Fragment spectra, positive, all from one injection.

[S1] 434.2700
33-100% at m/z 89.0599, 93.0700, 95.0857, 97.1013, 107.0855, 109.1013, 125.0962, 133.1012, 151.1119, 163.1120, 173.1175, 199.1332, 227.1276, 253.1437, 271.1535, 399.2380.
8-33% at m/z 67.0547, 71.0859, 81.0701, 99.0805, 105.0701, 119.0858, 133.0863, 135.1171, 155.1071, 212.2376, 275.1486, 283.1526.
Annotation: Fragments with one fitting formula: 173.1175 C9H17O3+, 163.1120 C11H15O+, 155.1071 C9H15O2+, 151.1119 C10H15O+, 135.1171 C10H15+, 133.1012 C10H13+, 133.0863 C6H13O3+, 119.0858 C9H11+, 109.1013 C8H13+, 107.0855 C8H11+, 105.0701 C8H9+, 99.0805 C6H11O+, 97.1013 C7H13+, 95.0857 C7H11+, 93.0700 C7H9+, 89.0599 C4H9O2+, 81.0701 C6H9+, 71.0859 C5H11+, 67.0547 C5H7+. No confident formula. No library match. Elutes at 4.8 min.

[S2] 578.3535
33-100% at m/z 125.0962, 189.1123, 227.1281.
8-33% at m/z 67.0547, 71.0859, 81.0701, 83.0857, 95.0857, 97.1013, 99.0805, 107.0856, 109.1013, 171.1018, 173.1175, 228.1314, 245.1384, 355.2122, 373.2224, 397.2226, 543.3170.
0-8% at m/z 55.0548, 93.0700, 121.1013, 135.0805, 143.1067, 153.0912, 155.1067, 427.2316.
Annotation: Tentative composition C28H52NO11+. (p = 0.57). Elutes at 5.0 min.
Assigned peaks: m/z 55.0548 C4H7+; m/z 67.0547 C5H7+; m/z 71.0859 C5H11+; m/z 81.0701 C6H9+; m/z 83.0857 C6H11+; m/z 93.0700 C7H9+; m/z 95.0857 C7H11+; m/z 97.1013 C7H13+; m/z 99.0805 C6H11O+; m/z 107.0856 C8H11+; m/z 109.1013 C8H13+; m/z 143.1067 C8H15O2+; m/z 153.0912 C9H13O2+; m/z 155.1067 C9H15O2+; m/z 171.1018 C9H15O3+; m/z 173.1175 C9H17O3+; m/z 189.1123 C9H17O4+; m/z 227.1281 C12H19O4+; m/z 245.1384 C12H21O5+; m/z 355.2122 C19H31O6+; m/z 373.2224 C19H33O7+; m/z 543.3170 C28H47O10+ (loss of H2O + NH3)

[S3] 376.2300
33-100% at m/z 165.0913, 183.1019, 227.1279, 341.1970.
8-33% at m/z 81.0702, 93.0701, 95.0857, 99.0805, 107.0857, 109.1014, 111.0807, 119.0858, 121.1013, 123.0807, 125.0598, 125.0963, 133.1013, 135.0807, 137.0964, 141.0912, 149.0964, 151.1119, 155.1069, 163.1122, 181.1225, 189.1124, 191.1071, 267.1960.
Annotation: Fragments with one fitting formula: 163.1122 C11H15O+, 155.1069 C9H15O2+, 151.1119 C10H15O+, 149.0964 C10H13O+, 141.0912 C8H13O2+, 137.0964 C9H13O+, 133.1013 C10H13+, 125.0598 C7H9O2+, 119.0858 C9H11+, 111.0807 C7H11O+, 109.1014 C8H13+, 107.0857 C8H11+, 99.0805 C6H11O+, 95.0857 C7H11+, 93.0701 C7H9+, 81.0702 C6H9+. No confident formula. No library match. Elutes at 4.3 min.

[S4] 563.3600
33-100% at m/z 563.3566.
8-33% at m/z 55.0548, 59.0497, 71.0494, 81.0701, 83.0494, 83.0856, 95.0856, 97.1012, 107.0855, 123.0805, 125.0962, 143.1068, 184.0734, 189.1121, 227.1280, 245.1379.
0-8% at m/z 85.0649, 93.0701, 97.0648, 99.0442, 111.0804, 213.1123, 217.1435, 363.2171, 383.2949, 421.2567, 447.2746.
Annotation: Fragments with one fitting formula: 143.1068 C8H15O2+, 111.0804 C7H11O+, 107.0855 C8H11+, 99.0442 C5H7O2+, 97.1012 C7H13+, 97.0648 C6H9O+, 95.0856 C7H11+, 93.0701 C7H9+, 85.0649 C5H9O+, 83.0856 C6H11+, 83.0494 C5H7O+, 81.0701 C6H9+, 71.0494 C4H7O+, 59.0497 C3H7O+, 55.0548 C4H7+. Ranked ion formulas (unconfirmed): C32H51O8+ (score 0.30, explains 96%). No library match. Elutes at 4.5 min.

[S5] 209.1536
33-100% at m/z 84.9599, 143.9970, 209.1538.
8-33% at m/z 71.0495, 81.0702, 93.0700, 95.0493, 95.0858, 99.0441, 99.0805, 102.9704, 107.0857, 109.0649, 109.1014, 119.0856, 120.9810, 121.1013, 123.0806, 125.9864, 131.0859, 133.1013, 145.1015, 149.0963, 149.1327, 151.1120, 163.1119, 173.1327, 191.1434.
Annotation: Ion C13H21O2+, likely [M+H]+ of C13H20O2; structure open. (p = 0.81). Elutes at 4.4 min.
Assigned peaks: m/z 71.0495 C4H7O+; m/z 81.0702 C6H9+; m/z 93.0700 C7H9+; m/z 95.0493 C6H7O+; m/z 95.0858 C7H11+; m/z 99.0441 C5H7O2+; m/z 99.0805 C6H11O+; m/z 107.0857 C8H11+; m/z 109.0649 C7H9O+; m/z 109.1014 C8H13+; m/z 119.0856 C9H11+ (loss of C4H10O2); m/z 131.0859 C10H11+ (loss of C3H10O2); m/z 133.1013 C10H13+ (loss of C3H8O2); m/z 145.1015 C11H13+ (loss of C2H8O2); m/z 149.0963 C10H13O+ (loss of C3H8O); m/z 149.1327 C11H17+ (loss of C2H4O2); m/z 151.1120 C10H15O+ (loss of C3H6O); m/z 163.1119 C11H15O+ (loss of C2H6O); m/z 173.1327 C13H17+ (loss of 2 H2O); m/z 191.1434 C13H19O+ (loss of H2O); m/z 209.1538 C13H21O2+ precursor
Ranked candidates for C13H20O2 [M+H]+: CC(=O)C=CC12OC1(C)CCCC2(C)C: 0.10; CC(=O)C=CC1C(C)=CC(O)CC1(C)C: 0.06; not listed: 0.84

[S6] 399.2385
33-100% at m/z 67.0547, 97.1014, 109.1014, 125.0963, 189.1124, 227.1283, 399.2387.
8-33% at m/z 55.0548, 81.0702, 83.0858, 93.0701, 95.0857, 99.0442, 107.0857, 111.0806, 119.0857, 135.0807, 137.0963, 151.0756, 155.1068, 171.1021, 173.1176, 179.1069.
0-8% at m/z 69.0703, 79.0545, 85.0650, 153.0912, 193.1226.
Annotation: Ion C21H35O7+, likely [M+H]+ of C21H34O7; structure open. (p = 0.87). Elutes at 4.3 min.
Assigned peaks: m/z 55.0548 C4H7+; m/z 67.0547 C5H7+; m/z 69.0703 C5H9+; m/z 79.0545 C6H7+; m/z 81.0702 C6H9+; m/z 83.0858 C6H11+; m/z 85.0650 C5H9O+; m/z 93.0701 C7H9+; m/z 95.0857 C7H11+; m/z 97.1014 C7H13+; m/z 99.0442 C5H7O2+; m/z 107.0857 C8H11+; m/z 109.1014 C8H13+; m/z 111.0806 C7H11O+; m/z 119.0857 C9H11+; m/z 137.0963 C9H13O+; m/z 151.0756 C9H11O2+; m/z 153.0912 C9H13O2+; m/z 155.1068 C9H15O2+; m/z 171.1021 C9H15O3+; m/z 173.1176 C9H17O3+; m/z 179.1069 C11H15O2+; m/z 189.1124 C9H17O4+; m/z 193.1226 C12H17O2+; m/z 227.1283 C12H19O4+; m/z 399.2387 C21H35O7+ precursor

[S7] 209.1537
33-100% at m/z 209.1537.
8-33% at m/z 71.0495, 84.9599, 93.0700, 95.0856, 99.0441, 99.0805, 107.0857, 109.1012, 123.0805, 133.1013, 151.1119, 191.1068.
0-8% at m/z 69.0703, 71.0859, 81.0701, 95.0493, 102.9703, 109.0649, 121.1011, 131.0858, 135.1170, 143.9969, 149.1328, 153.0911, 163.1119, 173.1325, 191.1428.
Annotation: Ion C13H21O2+, likely [M+H]+ of C13H20O2; structure open. (p = 0.79). Elutes at 4.9 min.
Assigned peaks: m/z 69.0703 C5H9+; m/z 71.0495 C4H7O+; m/z 71.0859 C5H11+; m/z 81.0701 C6H9+; m/z 93.0700 C7H9+; m/z 95.0493 C6H7O+; m/z 95.0856 C7H11+; m/z 99.0441 C5H7O2+; m/z 99.0805 C6H11O+; m/z 107.0857 C8H11+; m/z 109.0649 C7H9O+; m/z 109.1012 C8H13+; m/z 131.0858 C10H11+ (loss of C3H10O2); m/z 133.1013 C10H13+ (loss of C3H8O2); m/z 135.1170 C10H15+ (loss of C3H6O2); m/z 149.1328 C11H17+ (loss of C2H4O2); m/z 151.1119 C10H15O+ (loss of C3H6O); m/z 153.0911 C9H13O2+ (loss of C4H8); m/z 163.1119 C11H15O+ (loss of C2H6O); m/z 173.1325 C13H17+ (loss of 2 H2O); m/z 191.1428 C13H19O+ (loss of H2O); m/z 209.1537 C13H21O2+ precursor
Ranked candidates for C13H20O2 [M+H]+: CC(=O)C=CC12OC1(C)CCCC2(C)C: 0.10; CC(=O)C=CC1C(C)=CC(O)CC1(C)C: 0.06; not listed: 0.84

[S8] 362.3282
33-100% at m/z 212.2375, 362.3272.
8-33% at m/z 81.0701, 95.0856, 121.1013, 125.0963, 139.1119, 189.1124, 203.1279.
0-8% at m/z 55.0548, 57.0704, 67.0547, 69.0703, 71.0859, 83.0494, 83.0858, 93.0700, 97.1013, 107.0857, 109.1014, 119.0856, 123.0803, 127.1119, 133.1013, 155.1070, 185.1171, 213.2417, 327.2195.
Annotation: Ion C20H44NO4+, likely [M+H]+ of C20H43NO4; structure open. This scan alone may not settle the call. (p = 0.77). Elutes at 4.7 min.
Assigned peaks: m/z 55.0548 C4H7+; m/z 57.0704 C4H9+; m/z 67.0547 C5H7+; m/z 69.0703 C5H9+; m/z 71.0859 C5H11+; m/z 81.0701 C6H9+; m/z 83.0494 C5H7O+; m/z 83.0858 C6H11+; m/z 93.0700 C7H9+; m/z 95.0856 C7H11+; m/z 97.1013 C7H13+; m/z 107.0857 C8H11+; m/z 109.1014 C8H13+; m/z 127.1119 C8H15O+; m/z 133.1013 C10H13+; m/z 139.1119 C9H15O+; m/z 155.1070 C9H15O2+; m/z 189.1124 C9H17O4+; m/z 212.2375 C14H30N+; m/z 362.3272 C20H44NO4+ precursor
Ranked candidates for C20H43NO4 [M+H]+: CCCCCCCCCCCCN(CCO)CCOCCOCCO (in silico): 0.11; CCCCCCCCCCCCN(CCOCCO)CCOCCO: 0.04; not listed: 0.85

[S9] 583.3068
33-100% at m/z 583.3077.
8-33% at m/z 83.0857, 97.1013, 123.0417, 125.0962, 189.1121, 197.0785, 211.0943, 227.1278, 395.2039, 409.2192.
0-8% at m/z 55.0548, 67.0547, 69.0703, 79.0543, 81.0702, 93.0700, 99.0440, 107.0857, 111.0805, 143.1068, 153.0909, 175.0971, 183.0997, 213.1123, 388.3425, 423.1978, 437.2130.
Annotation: Tentative composition C28H48NaO11+. (p = 0.57). Elutes at 4.6 min.
Assigned peaks: m/z 55.0548 C4H7+; m/z 67.0547 C5H7+; m/z 69.0703 C5H9+; m/z 79.0543 C6H7+; m/z 81.0702 C6H9+; m/z 83.0857 C6H11+; m/z 93.0700 C7H9+; m/z 97.1013 C7H13+; m/z 99.0440 C5H7O2+; m/z 107.0857 C8H11+; m/z 111.0805 C7H11O+; m/z 123.0417 C5H8NaO2+; m/z 143.1068 C8H15O2+; m/z 153.0909 C9H13O2+; m/z 175.0971 C8H15O4+; m/z 183.0997 C8H16NaO3+; m/z 189.1121 C9H17O4+; m/z 197.0785 C8H14NaO4+; m/z 211.0943 C9H16NaO4+; m/z 213.1123 C11H17O4+; m/z 227.1278 C12H19O4+; m/z 395.2039 C19H32NaO7+; m/z 409.2192 C20H34NaO7+; m/z 423.1978 C20H32NaO8+; m/z 437.2130 C21H34NaO8+; m/z 583.3077 C28H48NaO11+ precursor

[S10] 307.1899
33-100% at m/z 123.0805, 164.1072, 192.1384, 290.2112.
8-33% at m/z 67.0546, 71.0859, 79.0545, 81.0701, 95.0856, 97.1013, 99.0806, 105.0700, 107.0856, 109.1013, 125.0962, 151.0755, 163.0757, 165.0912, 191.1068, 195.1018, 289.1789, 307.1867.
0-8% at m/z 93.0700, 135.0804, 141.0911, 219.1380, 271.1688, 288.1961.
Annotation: Ion formula C18H27O4+; adduct and structure open. This scan alone may not settle the call. (p = 0.90). Elutes at 5.1 min.
Assigned peaks: m/z 67.0546 C5H7+; m/z 71.0859 C5H11+; m/z 79.0545 C6H7+; m/z 81.0701 C6H9+; m/z 93.0700 C7H9+; m/z 95.0856 C7H11+; m/z 97.1013 C7H13+; m/z 99.0806 C6H11O+; m/z 105.0700 C8H9+; m/z 107.0856 C8H11+; m/z 109.1013 C8H13+; m/z 141.0911 C8H13O2+; m/z 151.0755 C9H11O2+; m/z 163.0757 C10H11O2+; m/z 165.0912 C10H13O2+; m/z 191.1068 C12H15O2+; m/z 195.1018 C11H15O3+; m/z 219.1380 C14H19O2+ (loss of C4H8O2); m/z 271.1688 C18H23O2+ (loss of 2 H2O); m/z 289.1789 C18H25O3+ (loss of H2O)

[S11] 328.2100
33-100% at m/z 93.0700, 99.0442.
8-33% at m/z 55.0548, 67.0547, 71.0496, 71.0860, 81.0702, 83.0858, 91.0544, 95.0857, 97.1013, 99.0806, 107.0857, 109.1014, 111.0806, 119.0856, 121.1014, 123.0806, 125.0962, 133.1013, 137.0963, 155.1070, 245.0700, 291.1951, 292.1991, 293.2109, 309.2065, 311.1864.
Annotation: Fragments with one fitting formula: 133.1013 C10H13+, 119.0856 C9H11+, 111.0806 C7H11O+, 109.1014 C8H13+, 107.0857 C8H11+, 99.0806 C6H11O+, 99.0442 C5H7O2+, 97.1013 C7H13+, 95.0857 C7H11+, 93.0700 C7H9+, 91.0544 C7H7+, 83.0858 C6H11+, 81.0702 C6H9+, 71.0860 C5H11+, 71.0496 C4H7O+, 67.0547 C5H7+, 55.0548 C4H7+. No confident formula. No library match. Elutes at 4.5 min.

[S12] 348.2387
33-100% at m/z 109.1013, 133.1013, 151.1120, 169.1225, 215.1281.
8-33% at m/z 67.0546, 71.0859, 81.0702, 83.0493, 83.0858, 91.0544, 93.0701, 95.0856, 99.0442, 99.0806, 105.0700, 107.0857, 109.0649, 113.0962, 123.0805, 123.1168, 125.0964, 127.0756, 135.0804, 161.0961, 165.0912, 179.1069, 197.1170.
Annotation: Ion C17H34NO6+, likely [M+NH4]+ of C17H30O6; structure open. This scan alone may not settle the call. (p = 0.75). Elutes at 4.7 min.
Assigned peaks: m/z 67.0546 C5H7+; m/z 71.0859 C5H11+; m/z 81.0702 C6H9+; m/z 83.0493 C5H7O+; m/z 83.0858 C6H11+; m/z 91.0544 C7H7+; m/z 93.0701 C7H9+; m/z 95.0856 C7H11+; m/z 99.0442 C5H7O2+; m/z 99.0806 C6H11O+; m/z 105.0700 C8H9+; m/z 107.0857 C8H11+; m/z 109.0649 C7H9O+; m/z 109.1013 C8H13+; m/z 113.0962 C7H13O+; m/z 123.1168 C9H15+; m/z 127.0756 C7H11O2+; m/z 133.1013 C10H13+; m/z 151.1120 C10H15O+; m/z 161.0961 C11H13O+; m/z 165.0912 C10H13O2+; m/z 169.1225 C10H17O2+; m/z 179.1069 C11H15O2+; m/z 215.1281 C11H19O4+

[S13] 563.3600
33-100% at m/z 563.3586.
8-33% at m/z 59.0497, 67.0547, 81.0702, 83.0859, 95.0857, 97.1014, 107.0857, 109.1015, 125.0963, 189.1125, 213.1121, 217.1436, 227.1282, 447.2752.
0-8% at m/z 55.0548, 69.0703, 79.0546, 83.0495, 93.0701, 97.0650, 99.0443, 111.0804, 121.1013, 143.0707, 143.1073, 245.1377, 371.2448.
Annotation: Fragments with one fitting formula: 143.1073 C8H15O2+, 143.0707 C7H11O3+, 111.0804 C7H11O+, 109.1015 C8H13+, 107.0857 C8H11+, 99.0443 C5H7O2+, 97.1014 C7H13+, 97.0650 C6H9O+, 95.0857 C7H11+, 93.0701 C7H9+, 83.0859 C6H11+, 83.0495 C5H7O+, 81.0702 C6H9+, 79.0546 C6H7+, 69.0703 C5H9+, 67.0547 C5H7+, 59.0497 C3H7O+, 55.0548 C4H7+. Ranked ion formulas (unconfirmed): C32H51O8+ (score 0.28, explains 100%). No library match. Elutes at 4.4 min.

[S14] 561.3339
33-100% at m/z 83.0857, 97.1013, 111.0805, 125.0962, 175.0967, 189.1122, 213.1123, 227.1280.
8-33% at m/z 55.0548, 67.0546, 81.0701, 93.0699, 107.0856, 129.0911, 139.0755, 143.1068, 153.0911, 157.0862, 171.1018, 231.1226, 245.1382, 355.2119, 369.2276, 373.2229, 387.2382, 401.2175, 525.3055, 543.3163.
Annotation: Fragments with one fitting formula: 171.1018 C9H15O3+, 157.0862 C8H13O3+, 143.1068 C8H15O2+, 129.0911 C7H13O2+, 111.0805 C7H11O+, 107.0856 C8H11+, 97.1013 C7H13+, 93.0699 C7H9+, 83.0857 C6H11+, 81.0701 C6H9+, 67.0546 C5H7+, 55.0548 C4H7+. No confident formula. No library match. Elutes at 4.6 min.

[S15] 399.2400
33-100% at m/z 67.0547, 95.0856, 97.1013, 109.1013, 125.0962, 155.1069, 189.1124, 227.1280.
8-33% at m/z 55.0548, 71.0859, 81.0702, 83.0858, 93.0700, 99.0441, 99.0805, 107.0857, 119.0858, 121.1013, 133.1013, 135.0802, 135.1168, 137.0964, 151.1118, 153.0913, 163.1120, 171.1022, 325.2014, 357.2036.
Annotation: Ion C21H35O7+, likely [M+H]+ of C21H34O7; structure open. (p = 0.86). Elutes at 4.7 min.
Assigned peaks: m/z 55.0548 C4H7+; m/z 67.0547 C5H7+; m/z 71.0859 C5H11+; m/z 81.0702 C6H9+; m/z 83.0858 C6H11+; m/z 93.0700 C7H9+; m/z 95.0856 C7H11+; m/z 97.1013 C7H13+; m/z 99.0441 C5H7O2+; m/z 99.0805 C6H11O+; m/z 107.0857 C8H11+; m/z 109.1013 C8H13+; m/z 119.0858 C9H11+; m/z 133.1013 C10H13+; m/z 135.1168 C10H15+; m/z 137.0964 C9H13O+; m/z 151.1118 C10H15O+; m/z 153.0913 C9H13O2+; m/z 155.1069 C9H15O2+; m/z 163.1120 C11H15O+; m/z 171.1022 C9H15O3+; m/z 189.1124 C9H17O4+; m/z 227.1280 C12H19O4+; m/z 325.2014 C18H29O5+ (loss of C3H6O2)

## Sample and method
Sample origin: Homo sapiens
Mass spectrometer: Q Exactive
Sample: material: vagina; clinical group: healthy; extract: ethanol-water (9:1); method: C18 positive ESI, Q Exactive
Title: Amerindians UrbanizationGradient
